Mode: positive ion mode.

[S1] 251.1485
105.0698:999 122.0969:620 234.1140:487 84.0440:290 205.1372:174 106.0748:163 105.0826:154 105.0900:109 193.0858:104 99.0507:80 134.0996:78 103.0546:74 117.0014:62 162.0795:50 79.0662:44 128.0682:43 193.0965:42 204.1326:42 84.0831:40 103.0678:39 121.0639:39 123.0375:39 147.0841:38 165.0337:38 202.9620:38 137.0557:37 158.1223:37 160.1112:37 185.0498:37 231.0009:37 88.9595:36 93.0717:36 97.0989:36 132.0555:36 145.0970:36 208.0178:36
Precursor loses C6H10O4 to 105.0900. Low-mass fragments fit 105.0900 C5H13O2+. tR 7.1 min.

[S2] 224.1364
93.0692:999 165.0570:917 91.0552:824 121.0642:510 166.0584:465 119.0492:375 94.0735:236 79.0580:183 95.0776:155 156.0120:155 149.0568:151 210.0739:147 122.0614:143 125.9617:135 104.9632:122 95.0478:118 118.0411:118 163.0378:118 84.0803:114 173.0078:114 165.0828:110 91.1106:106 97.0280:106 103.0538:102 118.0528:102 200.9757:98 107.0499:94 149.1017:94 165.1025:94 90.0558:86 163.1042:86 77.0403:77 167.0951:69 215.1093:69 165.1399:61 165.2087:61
Low-mass fragments fit 165.1399 C10H17N2+, 90.0558 C3H8NO2+, 84.0803 C5H10N+. tR 7.1 min.

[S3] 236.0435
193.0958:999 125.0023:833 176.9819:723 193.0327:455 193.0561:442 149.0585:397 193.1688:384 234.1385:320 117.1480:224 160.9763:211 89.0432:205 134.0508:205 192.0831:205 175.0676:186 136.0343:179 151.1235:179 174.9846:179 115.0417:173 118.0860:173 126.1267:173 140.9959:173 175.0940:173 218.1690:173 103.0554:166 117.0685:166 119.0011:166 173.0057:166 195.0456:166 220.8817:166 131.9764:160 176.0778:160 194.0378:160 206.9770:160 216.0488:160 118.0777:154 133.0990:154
Not annotated. tR 7.5 min.

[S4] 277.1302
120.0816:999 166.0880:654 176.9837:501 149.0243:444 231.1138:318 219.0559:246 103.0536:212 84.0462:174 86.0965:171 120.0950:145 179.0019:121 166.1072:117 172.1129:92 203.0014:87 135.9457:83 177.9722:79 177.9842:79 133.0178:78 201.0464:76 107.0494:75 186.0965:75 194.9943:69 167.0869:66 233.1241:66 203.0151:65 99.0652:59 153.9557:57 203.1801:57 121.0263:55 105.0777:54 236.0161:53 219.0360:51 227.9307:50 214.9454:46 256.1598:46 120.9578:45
Low-mass fragments fit 86.0965 C5H12N+, 84.0462 C4H6NO+. tR 7.7 min.

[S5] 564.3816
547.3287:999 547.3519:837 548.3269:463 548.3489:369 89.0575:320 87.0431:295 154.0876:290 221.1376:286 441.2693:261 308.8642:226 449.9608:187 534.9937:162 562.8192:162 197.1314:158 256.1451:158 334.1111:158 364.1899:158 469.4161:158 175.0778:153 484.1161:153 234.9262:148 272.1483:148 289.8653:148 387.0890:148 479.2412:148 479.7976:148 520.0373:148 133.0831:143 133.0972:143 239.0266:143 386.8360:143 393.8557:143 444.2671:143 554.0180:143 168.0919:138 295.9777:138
Precursor loses NH3 to 547.3519. Low-mass fragments fit 87.0431 C4H7O2+. tR 7.9 min.

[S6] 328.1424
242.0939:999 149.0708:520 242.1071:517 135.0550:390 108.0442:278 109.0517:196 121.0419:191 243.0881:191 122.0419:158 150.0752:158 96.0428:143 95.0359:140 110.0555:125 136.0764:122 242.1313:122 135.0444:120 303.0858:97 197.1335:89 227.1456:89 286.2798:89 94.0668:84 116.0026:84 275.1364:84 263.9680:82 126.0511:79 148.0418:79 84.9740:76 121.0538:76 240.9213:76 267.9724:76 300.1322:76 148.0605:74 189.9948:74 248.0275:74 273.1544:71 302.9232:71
Low-mass fragments fit 94.0668 C6H8N+. tR 8.0 min.

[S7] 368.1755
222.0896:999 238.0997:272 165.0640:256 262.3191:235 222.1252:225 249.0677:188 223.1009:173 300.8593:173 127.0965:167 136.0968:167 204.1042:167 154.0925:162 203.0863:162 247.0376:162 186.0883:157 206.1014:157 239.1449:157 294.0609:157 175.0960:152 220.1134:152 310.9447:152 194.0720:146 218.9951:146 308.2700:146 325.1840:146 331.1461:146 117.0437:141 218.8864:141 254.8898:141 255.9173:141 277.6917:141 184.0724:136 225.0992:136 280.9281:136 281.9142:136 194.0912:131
Unassigned. tR 8.3 min.

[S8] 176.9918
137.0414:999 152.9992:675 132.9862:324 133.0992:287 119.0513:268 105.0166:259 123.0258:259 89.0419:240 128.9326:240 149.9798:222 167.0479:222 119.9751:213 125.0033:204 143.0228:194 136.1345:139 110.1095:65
Precursor loses HCN to 149.9798. tR 10.0 min.

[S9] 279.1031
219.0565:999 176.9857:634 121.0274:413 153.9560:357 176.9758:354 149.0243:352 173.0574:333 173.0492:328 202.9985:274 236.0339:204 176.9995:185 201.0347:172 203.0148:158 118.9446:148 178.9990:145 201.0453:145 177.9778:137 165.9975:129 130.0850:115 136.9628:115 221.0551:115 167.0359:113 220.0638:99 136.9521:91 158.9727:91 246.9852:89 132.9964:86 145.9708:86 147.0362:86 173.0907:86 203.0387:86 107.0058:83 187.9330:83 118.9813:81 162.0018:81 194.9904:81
Candidate ion formulas, none certain: C13H16ClN4O+ (64% of fragment height). tR 10.3 min.

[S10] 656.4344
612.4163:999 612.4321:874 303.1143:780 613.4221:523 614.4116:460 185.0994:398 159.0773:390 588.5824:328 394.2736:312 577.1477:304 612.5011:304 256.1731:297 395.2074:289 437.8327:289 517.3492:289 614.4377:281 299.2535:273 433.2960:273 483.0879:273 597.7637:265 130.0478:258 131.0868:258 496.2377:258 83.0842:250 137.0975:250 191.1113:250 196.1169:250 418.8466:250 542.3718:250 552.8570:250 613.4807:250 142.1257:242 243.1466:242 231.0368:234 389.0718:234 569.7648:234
Precursor loses HNCO to 613.4221. Low-mass fragments fit 83.0842 C6H11+. tR 11.8 min.

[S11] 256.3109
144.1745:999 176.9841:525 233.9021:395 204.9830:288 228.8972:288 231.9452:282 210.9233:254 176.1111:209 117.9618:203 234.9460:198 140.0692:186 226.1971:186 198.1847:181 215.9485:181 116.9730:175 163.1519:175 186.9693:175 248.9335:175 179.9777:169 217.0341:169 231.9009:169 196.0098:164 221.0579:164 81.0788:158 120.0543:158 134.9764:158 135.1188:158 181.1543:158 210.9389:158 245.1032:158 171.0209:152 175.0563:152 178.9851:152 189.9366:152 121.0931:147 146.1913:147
Unknown. tR 12.4 min.

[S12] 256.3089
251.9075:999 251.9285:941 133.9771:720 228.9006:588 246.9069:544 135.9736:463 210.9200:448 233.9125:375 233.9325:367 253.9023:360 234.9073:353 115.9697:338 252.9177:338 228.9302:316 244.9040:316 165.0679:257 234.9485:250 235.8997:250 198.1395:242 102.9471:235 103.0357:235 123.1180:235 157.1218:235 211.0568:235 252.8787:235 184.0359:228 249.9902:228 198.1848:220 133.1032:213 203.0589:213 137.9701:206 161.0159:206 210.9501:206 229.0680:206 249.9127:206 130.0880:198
Unknown. tR 13.1 min.

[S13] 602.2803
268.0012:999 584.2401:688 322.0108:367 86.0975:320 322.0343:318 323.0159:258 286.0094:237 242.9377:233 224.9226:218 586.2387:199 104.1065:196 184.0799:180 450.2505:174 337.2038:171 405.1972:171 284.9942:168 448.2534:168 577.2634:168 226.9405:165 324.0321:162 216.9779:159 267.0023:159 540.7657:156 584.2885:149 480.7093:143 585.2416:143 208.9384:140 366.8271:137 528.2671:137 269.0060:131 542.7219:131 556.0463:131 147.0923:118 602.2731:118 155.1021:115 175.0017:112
Low-mass fragments fit 104.1065 C5H14NO+, 86.0975 C5H12N+. tR 13.5 min.

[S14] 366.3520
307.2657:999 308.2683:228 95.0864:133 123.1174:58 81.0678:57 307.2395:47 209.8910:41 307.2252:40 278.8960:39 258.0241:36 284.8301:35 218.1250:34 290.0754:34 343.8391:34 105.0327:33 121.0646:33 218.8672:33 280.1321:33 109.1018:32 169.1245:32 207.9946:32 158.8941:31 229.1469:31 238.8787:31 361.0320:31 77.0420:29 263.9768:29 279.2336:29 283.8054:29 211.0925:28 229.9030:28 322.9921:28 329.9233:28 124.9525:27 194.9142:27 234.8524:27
Candidate ion formulas, none certain: C22H44N3O+ (48% of fragment height). Low-mass fragments fit 123.1174 C9H15+, 95.0864 C7H11+. tR 13.5 min.

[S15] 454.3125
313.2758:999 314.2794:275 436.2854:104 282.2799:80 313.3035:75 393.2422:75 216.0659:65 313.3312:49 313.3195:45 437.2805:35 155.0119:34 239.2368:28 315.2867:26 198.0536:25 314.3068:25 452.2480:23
Candidate ion formulas, none certain: C25H45NO4P+ (84% of fragment height); C24H44N3O3S+ (85% of fragment height). tR 13.8 min.

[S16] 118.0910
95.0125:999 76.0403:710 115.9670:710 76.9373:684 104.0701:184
Unassigned. tR 13.8 min.
